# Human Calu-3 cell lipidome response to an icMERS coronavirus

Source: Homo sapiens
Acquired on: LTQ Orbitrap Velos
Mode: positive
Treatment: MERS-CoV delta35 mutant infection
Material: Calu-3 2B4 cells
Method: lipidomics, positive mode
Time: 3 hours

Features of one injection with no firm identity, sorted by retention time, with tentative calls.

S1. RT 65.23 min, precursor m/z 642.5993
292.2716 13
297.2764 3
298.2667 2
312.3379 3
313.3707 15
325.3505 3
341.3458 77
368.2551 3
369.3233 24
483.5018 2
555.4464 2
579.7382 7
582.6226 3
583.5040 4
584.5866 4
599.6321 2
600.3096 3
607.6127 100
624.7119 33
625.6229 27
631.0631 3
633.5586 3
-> Ion formula probably C39H80NO5+.

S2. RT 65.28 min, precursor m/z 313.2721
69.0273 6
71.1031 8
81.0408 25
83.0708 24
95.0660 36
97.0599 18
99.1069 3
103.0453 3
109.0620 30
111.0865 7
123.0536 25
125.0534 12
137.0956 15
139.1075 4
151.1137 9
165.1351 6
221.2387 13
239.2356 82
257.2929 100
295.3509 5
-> Ion formula probably C19H37O3+. Much of the strong signal is not assigned to this ion.

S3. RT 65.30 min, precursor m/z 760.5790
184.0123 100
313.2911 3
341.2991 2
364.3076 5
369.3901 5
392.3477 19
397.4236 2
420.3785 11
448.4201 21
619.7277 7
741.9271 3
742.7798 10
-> Ion formula probably C42H83NO8P+. A better scan would help confirm this.

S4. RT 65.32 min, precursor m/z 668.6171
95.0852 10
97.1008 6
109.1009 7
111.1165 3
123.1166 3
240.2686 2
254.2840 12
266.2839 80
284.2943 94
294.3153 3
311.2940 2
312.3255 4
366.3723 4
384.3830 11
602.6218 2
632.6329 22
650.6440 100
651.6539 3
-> By mass alone: 109.1009 C8H13+, 97.1008 C7H13+, 95.0852 C7H11+.

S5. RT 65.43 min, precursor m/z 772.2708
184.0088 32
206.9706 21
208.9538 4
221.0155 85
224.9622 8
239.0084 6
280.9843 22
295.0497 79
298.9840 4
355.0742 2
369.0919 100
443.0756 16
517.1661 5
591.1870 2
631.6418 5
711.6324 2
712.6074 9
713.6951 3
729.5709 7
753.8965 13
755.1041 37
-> Reads as siloxane background ion. A better scan would help confirm this.

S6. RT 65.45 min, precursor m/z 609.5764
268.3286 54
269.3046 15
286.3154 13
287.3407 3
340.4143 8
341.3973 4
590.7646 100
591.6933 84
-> Reads as inorganic or metal-containing ion.

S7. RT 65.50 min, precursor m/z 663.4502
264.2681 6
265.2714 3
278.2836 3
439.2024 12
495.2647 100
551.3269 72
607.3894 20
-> Neutral losses: C4H8 to 607.3894. Likely Tris(2,4-di-tert-butylphenyl)phosphate, CC(C)(C)c1ccc(OP(=O)(Oc2ccc(C(C)(C)C)cc2C(C)(C)C)Oc2ccc(C(C)(C)C)cc2C(C)(C)C)c(C(C)(C)C)c1 or a close isomer (C42H63O4P, [M+H]+). Likely class: Organic phosphoric acids and derivatives.
Candidates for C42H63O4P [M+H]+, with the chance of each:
- Tris(2,4-di-tert-butylphenyl)phosphate, CC(C)(C)c1ccc(OP(=O)(Oc2ccc(C(C)(C)C)cc2C(C)(C)C)Oc2ccc(C(C)(C)C)cc2C(C)(C)C)c(C(C)(C)C)c1, p=0.40
- tris(3,5-ditert-butylphenyl) phosphate, CC(C)(C)c1cc(OP(=O)(Oc2cc(C(C)(C)C)cc(C(C)(C)C)c2)Oc2cc(C(C)(C)C)cc(C(C)(C)C)c2)cc(C(C)(C)C)c1, p=0.04
- not listed, p=0.56

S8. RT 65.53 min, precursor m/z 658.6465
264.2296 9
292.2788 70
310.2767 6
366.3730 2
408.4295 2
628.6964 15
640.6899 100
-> The ion is C44H84NO2+. A better scan would help confirm this.

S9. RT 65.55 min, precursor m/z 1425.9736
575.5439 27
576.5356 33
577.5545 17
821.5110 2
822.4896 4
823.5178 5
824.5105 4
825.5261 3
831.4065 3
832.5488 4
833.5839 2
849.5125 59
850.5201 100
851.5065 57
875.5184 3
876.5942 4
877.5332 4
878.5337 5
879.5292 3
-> Ion formula probably C77H144NaO17P2+. A better scan would help confirm this. Much of the strong signal is not assigned to this ion.

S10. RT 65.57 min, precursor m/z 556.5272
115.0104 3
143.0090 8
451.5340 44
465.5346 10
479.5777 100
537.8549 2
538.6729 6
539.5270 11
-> Ion formula probably C34H70NO4+. A better scan would help confirm this. Much of the strong signal is not assigned to this ion.

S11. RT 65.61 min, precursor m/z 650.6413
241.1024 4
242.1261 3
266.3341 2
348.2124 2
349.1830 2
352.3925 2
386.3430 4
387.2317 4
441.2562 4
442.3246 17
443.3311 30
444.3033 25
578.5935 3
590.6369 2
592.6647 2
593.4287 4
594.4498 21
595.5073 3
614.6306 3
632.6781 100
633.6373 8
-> Ion formula probably C42H84NO3+. A better scan would help confirm this.

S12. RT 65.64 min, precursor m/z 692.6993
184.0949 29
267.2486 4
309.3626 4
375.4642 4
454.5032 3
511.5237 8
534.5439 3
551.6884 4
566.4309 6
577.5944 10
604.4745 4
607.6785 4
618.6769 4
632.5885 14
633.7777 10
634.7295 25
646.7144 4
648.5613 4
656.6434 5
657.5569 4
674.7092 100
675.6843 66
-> Reads as inorganic or metal-containing ion.

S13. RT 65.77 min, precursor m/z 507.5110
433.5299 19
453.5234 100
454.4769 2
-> Ion formula probably C34H67O2+. A better scan would help confirm this. Much of the strong signal is not assigned to this ion.

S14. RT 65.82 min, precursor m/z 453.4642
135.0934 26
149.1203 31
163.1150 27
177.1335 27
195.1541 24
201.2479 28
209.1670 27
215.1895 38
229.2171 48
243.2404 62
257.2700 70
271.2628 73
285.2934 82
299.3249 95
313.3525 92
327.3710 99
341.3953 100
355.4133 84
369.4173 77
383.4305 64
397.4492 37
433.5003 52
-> Ion formula probably C30H61O2+. Much of the strong signal is not assigned to this ion.

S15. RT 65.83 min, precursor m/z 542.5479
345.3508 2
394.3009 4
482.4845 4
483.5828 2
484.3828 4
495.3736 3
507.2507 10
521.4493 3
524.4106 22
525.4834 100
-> Ion formula probably C34H72NO3+. A better scan would help confirm this. Much of the strong signal is not assigned to this ion.

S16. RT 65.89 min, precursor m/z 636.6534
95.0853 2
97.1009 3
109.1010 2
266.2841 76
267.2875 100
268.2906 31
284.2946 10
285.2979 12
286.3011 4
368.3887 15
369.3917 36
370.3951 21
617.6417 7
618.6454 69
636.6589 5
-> Neutral losses: H2O to 618.6454. Ion formula probably C42H84NO2+. The selected precursor is its M+2 isotope peak.

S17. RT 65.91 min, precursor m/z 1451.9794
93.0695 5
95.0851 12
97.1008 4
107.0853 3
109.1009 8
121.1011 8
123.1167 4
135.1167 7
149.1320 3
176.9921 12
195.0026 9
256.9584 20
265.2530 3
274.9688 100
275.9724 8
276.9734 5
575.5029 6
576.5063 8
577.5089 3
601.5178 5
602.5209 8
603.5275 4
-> By mass alone: 135.1167 C10H15+, 121.1011 C9H13+, 109.1009 C8H13+, 95.0851 C7H11+.

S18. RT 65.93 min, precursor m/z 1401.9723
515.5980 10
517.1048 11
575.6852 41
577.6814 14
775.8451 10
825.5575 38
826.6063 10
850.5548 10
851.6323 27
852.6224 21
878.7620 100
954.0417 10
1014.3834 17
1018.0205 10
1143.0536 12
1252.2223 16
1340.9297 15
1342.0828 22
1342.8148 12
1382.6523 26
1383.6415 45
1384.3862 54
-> Ion formula probably C77H143O17P2+. Another ion of the same compound would help confirm this. Much of the strong signal is not assigned to this ion.

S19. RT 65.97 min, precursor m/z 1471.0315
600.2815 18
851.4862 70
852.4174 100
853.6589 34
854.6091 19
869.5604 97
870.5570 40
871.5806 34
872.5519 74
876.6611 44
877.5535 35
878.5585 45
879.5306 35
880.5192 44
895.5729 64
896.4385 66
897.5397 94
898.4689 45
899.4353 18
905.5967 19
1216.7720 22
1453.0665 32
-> Ion formula probably C81H150NO17P2+. Much of the strong signal is not assigned to this ion.

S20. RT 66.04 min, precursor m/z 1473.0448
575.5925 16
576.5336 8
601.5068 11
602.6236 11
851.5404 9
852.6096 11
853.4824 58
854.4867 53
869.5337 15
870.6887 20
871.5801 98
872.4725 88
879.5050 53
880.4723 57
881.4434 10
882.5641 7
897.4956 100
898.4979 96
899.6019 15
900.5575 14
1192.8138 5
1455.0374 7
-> Ion formula probably C81H152NO17P2+. Much of the strong signal is not assigned to this ion.

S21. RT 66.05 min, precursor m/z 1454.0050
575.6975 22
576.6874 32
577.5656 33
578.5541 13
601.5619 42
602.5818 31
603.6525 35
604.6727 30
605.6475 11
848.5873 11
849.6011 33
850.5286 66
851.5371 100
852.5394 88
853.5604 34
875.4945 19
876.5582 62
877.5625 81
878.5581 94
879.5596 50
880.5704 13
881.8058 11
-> Ion formula probably C81H147O17P2+. Another ion of the same compound would help confirm this. Much of the strong signal is not assigned to this ion.

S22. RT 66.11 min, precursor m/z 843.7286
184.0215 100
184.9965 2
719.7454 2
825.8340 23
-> Ion formula probably C49H100N2O6P+. A better scan would help confirm this. Much of the strong signal is not assigned to this ion.
